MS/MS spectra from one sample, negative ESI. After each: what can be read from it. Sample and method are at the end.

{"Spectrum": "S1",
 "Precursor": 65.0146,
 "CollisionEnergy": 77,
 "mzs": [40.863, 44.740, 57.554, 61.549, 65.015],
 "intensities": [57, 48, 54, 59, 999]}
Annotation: Composition C3HN2-; not identified further. This scan alone may not settle the call. It comes off at 11.4 min.

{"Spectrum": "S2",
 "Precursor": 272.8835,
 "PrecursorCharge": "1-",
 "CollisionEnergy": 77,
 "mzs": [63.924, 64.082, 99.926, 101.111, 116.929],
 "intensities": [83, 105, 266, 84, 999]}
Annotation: Likely inorganic or metal-containing ion. It comes off at 11.2 min.

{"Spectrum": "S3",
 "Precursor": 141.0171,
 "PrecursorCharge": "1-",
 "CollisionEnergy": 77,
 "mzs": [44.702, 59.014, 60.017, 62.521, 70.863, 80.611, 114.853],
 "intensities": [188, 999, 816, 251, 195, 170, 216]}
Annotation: Best ion formula, uncertain: C4H6NaO4-. This ion alone may not settle the call. Much of the strong signal is not assigned to this ion. It comes off at 11.4 min.

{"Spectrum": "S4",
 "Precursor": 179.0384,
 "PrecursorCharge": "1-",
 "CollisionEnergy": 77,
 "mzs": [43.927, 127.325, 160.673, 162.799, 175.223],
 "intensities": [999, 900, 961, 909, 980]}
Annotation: Best ion formula, uncertain: C6H11O4S-. This ion alone may not settle the call. Much of the strong signal is not assigned to this ion. It comes off at 11.2 min.

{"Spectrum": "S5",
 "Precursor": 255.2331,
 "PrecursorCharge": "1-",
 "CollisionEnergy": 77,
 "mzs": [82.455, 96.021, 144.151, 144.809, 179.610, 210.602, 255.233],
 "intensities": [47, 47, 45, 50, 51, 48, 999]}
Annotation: Best ion formula, uncertain: C16H31O2-. This scan alone may not settle the call. It comes off at 11.4 min.

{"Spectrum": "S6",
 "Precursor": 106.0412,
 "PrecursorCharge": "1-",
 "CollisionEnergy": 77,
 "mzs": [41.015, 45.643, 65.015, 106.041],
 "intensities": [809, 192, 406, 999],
 "assignment": ["", "", "C3HN2- (loss of C2H3N)", "precursor"]}
Annotation: Likely formula C5H5N3 ([M-H]-, ion C5H4N3-). It comes off at 11.4 min.
Possible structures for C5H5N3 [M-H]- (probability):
10% 5-ethynyl-1H-imidazol-2-amine, C#Cc1cnc(N)[nH]1
4% CC(CC#N)=NC#N (in silico)
86% not listed

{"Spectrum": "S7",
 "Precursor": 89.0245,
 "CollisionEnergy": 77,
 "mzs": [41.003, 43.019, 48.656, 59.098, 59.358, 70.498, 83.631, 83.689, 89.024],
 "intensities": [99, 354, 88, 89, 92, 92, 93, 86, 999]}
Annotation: Composition C3H5O3-; not identified further. It comes off at 11.3 min.

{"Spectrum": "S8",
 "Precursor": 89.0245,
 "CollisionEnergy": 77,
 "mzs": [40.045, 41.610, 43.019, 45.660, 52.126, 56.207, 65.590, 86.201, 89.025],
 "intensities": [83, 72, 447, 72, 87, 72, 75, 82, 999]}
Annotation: Composition C3H5O3-; not identified further. This scan alone may not settle the call. It comes off at 11.4 min.

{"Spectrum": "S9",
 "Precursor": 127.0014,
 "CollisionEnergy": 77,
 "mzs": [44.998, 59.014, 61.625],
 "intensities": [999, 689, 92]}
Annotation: Likely salt cluster ion: C3H4O4Na-. It comes off at 11.4 min.

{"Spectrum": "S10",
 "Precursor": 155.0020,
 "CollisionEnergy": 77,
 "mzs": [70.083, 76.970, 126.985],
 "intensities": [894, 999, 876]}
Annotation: Best ion formula, uncertain: C3H7O5S-. It comes off at 11.4 min.

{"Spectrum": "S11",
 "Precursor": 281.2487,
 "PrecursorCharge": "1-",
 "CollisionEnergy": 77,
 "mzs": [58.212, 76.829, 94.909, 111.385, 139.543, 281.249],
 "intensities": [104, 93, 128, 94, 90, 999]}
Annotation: Composition C18H33O2-; not identified further. This scan alone may not settle the call. It comes off at 11.3 min.

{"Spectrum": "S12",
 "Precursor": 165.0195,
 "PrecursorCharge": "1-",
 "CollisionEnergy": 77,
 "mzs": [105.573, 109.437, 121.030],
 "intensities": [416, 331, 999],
 "assignment": ["", "", "C7H5O2- (loss of CO2)"]}
Annotation: Likely formula C8H6O4 ([M-H]-, ion C8H5O4-). This scan alone may not settle the call. It comes off at 11.4 min.

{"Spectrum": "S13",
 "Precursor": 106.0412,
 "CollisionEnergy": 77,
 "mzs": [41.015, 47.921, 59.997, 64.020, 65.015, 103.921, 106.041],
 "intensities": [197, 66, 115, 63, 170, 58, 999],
 "assignment": ["", "", "", "C4H2N- (loss of CH2N2)", "C3HN2- (loss of C2H3N)", "", "precursor"]}
Annotation: Likely formula C5H5N3 ([M-H]-, ion C5H4N3-). It comes off at 11.2 min.
Possible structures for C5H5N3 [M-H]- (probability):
10% 5-ethynyl-1H-imidazol-2-amine, C#Cc1cnc(N)[nH]1
4% CC(CC#N)=NC#N (in silico)
86% not listed

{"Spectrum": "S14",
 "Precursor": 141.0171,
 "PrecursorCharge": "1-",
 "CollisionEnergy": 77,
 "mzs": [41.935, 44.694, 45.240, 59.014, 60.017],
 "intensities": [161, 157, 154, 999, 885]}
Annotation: Best ion formula, uncertain: C4H6NaO4-. This ion alone may not settle the call. Much of the strong signal is not assigned to this ion. It comes off at 11.3 min.

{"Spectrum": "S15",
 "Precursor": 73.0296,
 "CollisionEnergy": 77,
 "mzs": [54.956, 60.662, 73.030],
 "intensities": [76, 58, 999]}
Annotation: Best ion formula, uncertain: C3H5O2-. This scan alone may not settle the call. It comes off at 11.3 min.

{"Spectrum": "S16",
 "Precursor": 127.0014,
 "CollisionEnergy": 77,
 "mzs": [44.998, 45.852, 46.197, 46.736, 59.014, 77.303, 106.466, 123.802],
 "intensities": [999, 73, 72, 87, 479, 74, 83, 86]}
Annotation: Likely salt cluster ion: C3H4O4Na-. It comes off at 11.3 min.

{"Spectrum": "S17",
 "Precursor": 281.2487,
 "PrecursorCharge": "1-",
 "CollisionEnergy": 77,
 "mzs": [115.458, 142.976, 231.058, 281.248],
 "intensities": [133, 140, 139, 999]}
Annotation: Best ion formula, uncertain: C18H33O2-. This scan alone may not settle the call. It comes off at 11.4 min.

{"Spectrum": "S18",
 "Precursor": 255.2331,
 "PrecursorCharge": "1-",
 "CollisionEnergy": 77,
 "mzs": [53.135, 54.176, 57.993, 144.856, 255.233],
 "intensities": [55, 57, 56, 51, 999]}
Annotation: Composition C16H31O2-; not identified further. This scan alone may not settle the call. It comes off at 11.3 min.

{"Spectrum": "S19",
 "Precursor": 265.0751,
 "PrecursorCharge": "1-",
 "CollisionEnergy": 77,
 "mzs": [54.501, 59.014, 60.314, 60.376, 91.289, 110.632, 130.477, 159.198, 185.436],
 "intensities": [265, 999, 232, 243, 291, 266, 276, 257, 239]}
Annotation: Composition C10H17O6S-; not identified further. This scan alone may not settle the call. Much of the strong signal is not assigned to this ion. It comes off at 11.3 min.

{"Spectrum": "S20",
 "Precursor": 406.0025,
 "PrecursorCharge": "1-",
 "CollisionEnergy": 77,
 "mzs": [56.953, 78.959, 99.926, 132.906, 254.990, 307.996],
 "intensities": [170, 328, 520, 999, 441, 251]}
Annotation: Likely inorganic or metal-containing ion. It comes off at 11.2 min.

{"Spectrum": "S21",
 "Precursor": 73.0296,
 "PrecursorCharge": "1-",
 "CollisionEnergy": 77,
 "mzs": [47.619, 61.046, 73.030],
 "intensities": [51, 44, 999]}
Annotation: Composition C3H5O2-; not identified further. This scan alone may not settle the call. It comes off at 11.4 min.

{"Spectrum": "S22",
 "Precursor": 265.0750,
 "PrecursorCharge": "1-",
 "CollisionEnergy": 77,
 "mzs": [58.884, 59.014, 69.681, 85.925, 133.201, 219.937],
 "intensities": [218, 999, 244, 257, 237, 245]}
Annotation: Best ion formula, uncertain: C10H17O6S-. This scan alone may not settle the call. Much of the strong signal is not assigned to this ion. It comes off at 11.4 min.

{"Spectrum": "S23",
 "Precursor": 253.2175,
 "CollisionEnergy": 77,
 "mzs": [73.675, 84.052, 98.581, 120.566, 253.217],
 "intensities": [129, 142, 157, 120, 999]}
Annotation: Composition C16H29O2-; not identified further. This scan alone may not settle the call. It comes off at 11.4 min.

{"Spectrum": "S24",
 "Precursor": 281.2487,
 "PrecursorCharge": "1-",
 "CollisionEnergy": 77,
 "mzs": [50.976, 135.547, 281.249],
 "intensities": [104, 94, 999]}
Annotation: Composition C18H33O2-; not identified further. This scan alone may not settle the call. It comes off at 11.3 min.

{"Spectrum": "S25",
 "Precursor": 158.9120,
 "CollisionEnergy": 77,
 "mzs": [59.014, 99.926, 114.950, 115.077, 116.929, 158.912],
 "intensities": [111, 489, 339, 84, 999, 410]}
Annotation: Likely inorganic or metal-containing ion. The spectrum may be mixed. It comes off at 11.3 min.

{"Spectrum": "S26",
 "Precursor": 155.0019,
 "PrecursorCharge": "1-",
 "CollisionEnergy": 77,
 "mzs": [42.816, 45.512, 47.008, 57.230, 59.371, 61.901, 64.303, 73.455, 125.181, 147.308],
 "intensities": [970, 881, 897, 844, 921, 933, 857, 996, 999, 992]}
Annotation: Best ion formula, uncertain: C3H7O5S-. This scan alone may not settle the call. Much of the strong signal is not assigned to this ion. It comes off at 11.4 min.

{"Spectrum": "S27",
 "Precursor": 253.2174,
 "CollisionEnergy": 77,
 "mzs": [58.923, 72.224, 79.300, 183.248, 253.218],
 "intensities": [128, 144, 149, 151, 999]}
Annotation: Composition C16H29O2-; not identified further. This scan alone may not settle the call. It comes off at 11.2 min.

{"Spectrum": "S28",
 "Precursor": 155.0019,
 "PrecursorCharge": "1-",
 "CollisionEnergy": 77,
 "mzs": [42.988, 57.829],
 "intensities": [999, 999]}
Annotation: Best ion formula, uncertain: C3H7O5S-. This scan alone may not settle the call. Much of the strong signal is not assigned to this ion. It comes off at 11.3 min.

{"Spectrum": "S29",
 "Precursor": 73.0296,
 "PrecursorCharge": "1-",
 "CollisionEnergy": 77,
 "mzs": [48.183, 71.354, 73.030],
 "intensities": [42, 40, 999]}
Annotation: Best ion formula, uncertain: C3H5O2-. This scan alone may not settle the call. It comes off at 11.2 min.

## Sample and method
Acquired on: Thermo Orbitrap Exploris 240
Sample: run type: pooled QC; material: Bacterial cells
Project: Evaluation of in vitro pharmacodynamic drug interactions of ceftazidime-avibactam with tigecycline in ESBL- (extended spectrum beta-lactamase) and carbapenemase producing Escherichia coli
